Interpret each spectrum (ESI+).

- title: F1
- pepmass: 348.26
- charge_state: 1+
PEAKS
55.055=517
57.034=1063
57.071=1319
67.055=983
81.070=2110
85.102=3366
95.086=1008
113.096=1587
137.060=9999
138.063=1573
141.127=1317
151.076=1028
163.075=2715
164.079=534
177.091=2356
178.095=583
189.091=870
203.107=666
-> Ion formula probably C22H35O3+. The selected precursor is its M+1 isotope peak. (p = 0.63). Observed at 6.6 min.

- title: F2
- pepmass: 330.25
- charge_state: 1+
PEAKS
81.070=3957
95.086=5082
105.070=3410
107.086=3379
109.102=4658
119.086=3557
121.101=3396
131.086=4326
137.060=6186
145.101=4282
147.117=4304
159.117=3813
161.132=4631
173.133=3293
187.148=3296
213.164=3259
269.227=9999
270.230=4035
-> Ion formula probably C22H33O2+. The selected precursor is its M+1 isotope peak. (p = 0.54). Observed at 6.7 min.

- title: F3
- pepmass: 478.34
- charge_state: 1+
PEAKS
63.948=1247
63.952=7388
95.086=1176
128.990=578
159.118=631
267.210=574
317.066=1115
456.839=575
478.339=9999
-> Fragments with one fitting formula: 95.086 C7H11+. Observed at 6.7 min.

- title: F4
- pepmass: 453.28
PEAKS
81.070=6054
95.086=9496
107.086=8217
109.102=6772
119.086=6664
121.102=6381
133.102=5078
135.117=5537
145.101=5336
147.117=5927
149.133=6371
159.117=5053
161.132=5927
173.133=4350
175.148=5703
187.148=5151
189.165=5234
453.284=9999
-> Fragments with one fitting formula: 173.133 C13H17+, 119.086 C9H11+, 109.102 C8H13+, 107.086 C8H11+, 95.086 C7H11+, 81.070 C6H9+. Observed at 6.8 min.

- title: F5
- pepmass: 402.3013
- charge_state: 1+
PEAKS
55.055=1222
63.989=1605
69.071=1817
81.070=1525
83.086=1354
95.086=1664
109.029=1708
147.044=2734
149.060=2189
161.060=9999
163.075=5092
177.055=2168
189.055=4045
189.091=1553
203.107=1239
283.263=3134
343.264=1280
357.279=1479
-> Fragments with one fitting formula: 109.029 C6H5O2+, 95.086 C7H11+, 83.086 C6H11+, 81.070 C6H9+, 69.071 C5H9+, 55.055 C4H7+. Observed at 6.8 min.

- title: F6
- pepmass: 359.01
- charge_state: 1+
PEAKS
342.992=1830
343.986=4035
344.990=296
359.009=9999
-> Reads as inorganic or metal-containing ion. (p = 0.80). Observed at 6.9 min.

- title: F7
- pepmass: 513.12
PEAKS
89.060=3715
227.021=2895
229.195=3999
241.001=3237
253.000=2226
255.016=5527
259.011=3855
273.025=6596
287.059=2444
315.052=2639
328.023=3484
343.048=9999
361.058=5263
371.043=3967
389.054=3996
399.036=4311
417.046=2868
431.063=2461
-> Fragments with one fitting formula: 89.060 C4H9O2+. Commonly read as 89.060 (polyethylene glycol unit), though other structures fit. Observed at 6.9 min.

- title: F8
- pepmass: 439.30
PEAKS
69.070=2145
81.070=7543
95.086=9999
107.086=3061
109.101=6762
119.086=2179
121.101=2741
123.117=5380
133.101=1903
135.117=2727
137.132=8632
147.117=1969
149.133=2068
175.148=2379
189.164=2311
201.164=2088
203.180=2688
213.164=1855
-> Fragments with one fitting formula: 137.132 C10H17+, 119.086 C9H11+, 109.101 C8H13+, 107.086 C8H11+, 95.086 C7H11+, 81.070 C6H9+, 69.070 C5H9+. Observed at 6.9 min.

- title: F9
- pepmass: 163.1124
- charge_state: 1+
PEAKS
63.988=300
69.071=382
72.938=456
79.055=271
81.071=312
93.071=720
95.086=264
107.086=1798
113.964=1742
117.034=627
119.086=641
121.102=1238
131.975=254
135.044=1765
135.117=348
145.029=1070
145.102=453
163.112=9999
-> Fragments with one fitting formula: 119.086 C9H11+, 107.086 C8H11+, 95.086 C7H11+, 93.071 C7H9+, 81.071 C6H9+, 79.055 C6H7+, 69.071 C5H9+. Observed at 7.0 min.

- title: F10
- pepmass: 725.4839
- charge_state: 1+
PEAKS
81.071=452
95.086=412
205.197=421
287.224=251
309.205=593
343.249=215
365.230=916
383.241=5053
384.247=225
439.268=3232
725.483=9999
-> Fragments with one fitting formula: 95.086 C7H11+, 81.071 C6H9+. Observed at 7.1 min.

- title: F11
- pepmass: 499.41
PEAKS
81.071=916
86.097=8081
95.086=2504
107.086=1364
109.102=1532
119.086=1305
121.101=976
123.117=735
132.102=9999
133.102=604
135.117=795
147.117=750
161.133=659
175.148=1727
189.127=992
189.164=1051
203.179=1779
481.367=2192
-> Fragments with one fitting formula: 119.086 C9H11+, 109.102 C8H13+, 107.086 C8H11+, 95.086 C7H11+, 86.097 C5H12N+, 81.071 C6H9+. Commonly read as 86.097 (leucine or isoleucine immonium), though other structures fit. Observed at 7.1 min.

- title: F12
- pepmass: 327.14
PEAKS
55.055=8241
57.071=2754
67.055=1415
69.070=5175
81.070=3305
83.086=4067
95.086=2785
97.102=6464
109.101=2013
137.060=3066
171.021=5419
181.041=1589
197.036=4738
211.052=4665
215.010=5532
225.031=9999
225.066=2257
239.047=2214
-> Likely calcium adduct ion: CaC16H28O2Cl+. (p = 0.61). Observed at 7.1 min.

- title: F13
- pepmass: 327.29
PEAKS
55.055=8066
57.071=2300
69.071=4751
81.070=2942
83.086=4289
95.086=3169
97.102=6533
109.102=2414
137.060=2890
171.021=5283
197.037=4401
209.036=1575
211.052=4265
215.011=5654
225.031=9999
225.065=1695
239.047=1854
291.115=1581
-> Fragments with one fitting formula: 109.102 C8H13+, 97.102 C7H13+, 95.086 C7H11+, 83.086 C6H11+, 81.070 C6H9+, 69.071 C5H9+, 57.071 C4H9+, 55.055 C4H7+. Observed at 7.1 min.

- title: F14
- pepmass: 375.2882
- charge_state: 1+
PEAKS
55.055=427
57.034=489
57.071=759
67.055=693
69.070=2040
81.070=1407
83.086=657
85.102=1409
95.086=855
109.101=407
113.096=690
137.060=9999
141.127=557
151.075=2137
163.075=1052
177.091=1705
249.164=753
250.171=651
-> Fragments with one fitting formula: 95.086 C7H11+, 85.102 C6H13+, 83.086 C6H11+, 81.070 C6H9+, 69.070 C5H9+, 67.055 C5H7+, 57.071 C4H9+. Observed at 7.2 min.

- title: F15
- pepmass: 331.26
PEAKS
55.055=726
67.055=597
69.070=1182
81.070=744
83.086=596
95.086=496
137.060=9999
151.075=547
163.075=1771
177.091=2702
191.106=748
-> Fragments with one fitting formula: 83.086 C6H11+, 81.070 C6H9+, 69.070 C5H9+, 67.055 C5H7+, 55.055 C4H7+. Observed at 7.3 min.

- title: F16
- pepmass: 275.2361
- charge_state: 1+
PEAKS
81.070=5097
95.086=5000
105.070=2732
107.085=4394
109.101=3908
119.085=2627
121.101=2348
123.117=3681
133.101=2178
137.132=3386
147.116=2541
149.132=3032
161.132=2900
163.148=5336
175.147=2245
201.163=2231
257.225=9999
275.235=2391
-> Fragments with one fitting formula: 163.148 C12H19+, 137.132 C10H17+, 119.085 C9H11+, 109.101 C8H13+, 107.085 C8H11+, 105.070 C8H9+, 95.086 C7H11+, 81.070 C6H9+. Observed at 7.3 min.

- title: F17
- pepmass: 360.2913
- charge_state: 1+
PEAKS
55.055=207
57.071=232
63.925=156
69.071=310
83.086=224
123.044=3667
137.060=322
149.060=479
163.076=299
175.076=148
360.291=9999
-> Fragments with one fitting formula: 123.044 C7H7O2+, 83.086 C6H11+, 69.071 C5H9+, 57.071 C4H9+, 55.055 C4H7+. Observed at 7.4 min.

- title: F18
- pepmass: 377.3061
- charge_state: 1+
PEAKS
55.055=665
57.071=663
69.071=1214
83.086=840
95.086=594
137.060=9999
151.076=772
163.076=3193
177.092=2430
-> Fragments with one fitting formula: 95.086 C7H11+, 83.086 C6H11+, 69.071 C5H9+, 57.071 C4H9+, 55.055 C4H7+. Observed at 7.5 min.

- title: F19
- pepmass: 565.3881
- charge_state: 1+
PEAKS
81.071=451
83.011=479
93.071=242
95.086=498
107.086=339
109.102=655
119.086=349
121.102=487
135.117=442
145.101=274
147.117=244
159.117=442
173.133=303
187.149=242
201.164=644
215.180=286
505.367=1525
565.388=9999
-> Fragments with one fitting formula: 173.133 C13H17+, 119.086 C9H11+, 109.102 C8H13+, 107.086 C8H11+, 95.086 C7H11+, 93.071 C7H9+, 81.071 C6H9+. Observed at 7.5 min.

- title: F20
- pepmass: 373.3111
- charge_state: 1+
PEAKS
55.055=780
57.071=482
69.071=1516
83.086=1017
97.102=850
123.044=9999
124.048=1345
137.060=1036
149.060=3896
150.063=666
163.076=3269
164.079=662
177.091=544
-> Fragments with one fitting formula: 123.044 C7H7O2+, 97.102 C7H13+, 83.086 C6H11+, 69.071 C5H9+, 55.055 C4H7+. Observed at 7.5 min.

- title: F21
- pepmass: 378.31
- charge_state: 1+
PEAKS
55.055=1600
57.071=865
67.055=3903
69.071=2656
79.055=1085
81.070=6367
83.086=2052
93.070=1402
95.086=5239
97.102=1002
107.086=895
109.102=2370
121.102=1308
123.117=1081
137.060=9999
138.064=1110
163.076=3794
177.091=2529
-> Fragments with one fitting formula: 109.102 C8H13+, 107.086 C8H11+, 97.102 C7H13+, 95.086 C7H11+, 93.070 C7H9+, 83.086 C6H11+, 81.070 C6H9+, 79.055 C6H7+, 69.071 C5H9+, 67.055 C5H7+, 57.071 C4H9+, 55.055 C4H7+. Observed at 7.5 min.

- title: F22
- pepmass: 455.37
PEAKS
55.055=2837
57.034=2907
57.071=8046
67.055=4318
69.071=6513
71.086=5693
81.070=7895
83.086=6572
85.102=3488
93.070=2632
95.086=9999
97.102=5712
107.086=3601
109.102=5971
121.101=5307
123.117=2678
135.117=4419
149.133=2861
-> Fragments with one fitting formula: 109.102 C8H13+, 107.086 C8H11+, 97.102 C7H13+, 95.086 C7H11+, 93.070 C7H9+, 85.102 C6H13+, 83.086 C6H11+, 81.070 C6H9+, 71.086 C5H11+, 69.071 C5H9+, 67.055 C5H7+, 57.071 C4H9+, 57.034 C3H5O+, 55.055 C4H7+. Observed at 7.6 min.

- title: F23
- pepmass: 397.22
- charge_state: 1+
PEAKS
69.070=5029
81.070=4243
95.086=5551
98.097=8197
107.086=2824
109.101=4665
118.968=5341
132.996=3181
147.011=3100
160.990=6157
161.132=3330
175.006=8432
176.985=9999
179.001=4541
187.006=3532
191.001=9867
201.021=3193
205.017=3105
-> Fragments with one fitting formula: 109.101 C8H13+, 107.086 C8H11+, 98.097 C6H12N+, 95.086 C7H11+, 81.070 C6H9+, 69.070 C5H9+. Observed at 7.8 min.

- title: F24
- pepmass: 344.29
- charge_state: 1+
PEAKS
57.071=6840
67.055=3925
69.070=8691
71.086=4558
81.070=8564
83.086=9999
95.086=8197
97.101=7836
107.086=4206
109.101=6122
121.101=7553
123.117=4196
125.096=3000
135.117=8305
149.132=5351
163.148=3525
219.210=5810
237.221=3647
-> Fragments with one fitting formula: 109.101 C8H13+, 107.086 C8H11+, 97.101 C7H13+, 95.086 C7H11+, 83.086 C6H11+, 81.070 C6H9+, 71.086 C5H11+, 69.070 C5H9+, 67.055 C5H7+, 57.071 C4H9+. Observed at 7.8 min.

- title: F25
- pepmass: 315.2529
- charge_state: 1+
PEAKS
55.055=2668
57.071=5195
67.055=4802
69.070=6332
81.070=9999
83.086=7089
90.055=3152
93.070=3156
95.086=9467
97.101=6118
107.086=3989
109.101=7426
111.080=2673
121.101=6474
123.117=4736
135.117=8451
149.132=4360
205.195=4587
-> Fragments with one fitting formula: 109.101 C8H13+, 107.086 C8H11+, 97.101 C7H13+, 95.086 C7H11+, 93.070 C7H9+, 90.055 C3H8NO2+, 83.086 C6H11+, 81.070 C6H9+, 69.070 C5H9+, 67.055 C5H7+, 57.071 C4H9+, 55.055 C4H7+. Observed at 7.8 min.

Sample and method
Organism: Euphorbiaceae
Instrument: Q-Exactive Plus
Preparation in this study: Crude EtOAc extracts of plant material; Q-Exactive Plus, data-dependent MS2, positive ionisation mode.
Extract: ethyl acetate
Setting: New Caledonia
Method: Q-Exactive Plus, ddMS2, positive mode
Material: plant crude extract
Data set: New Caledonian Euphorbiaceae part1
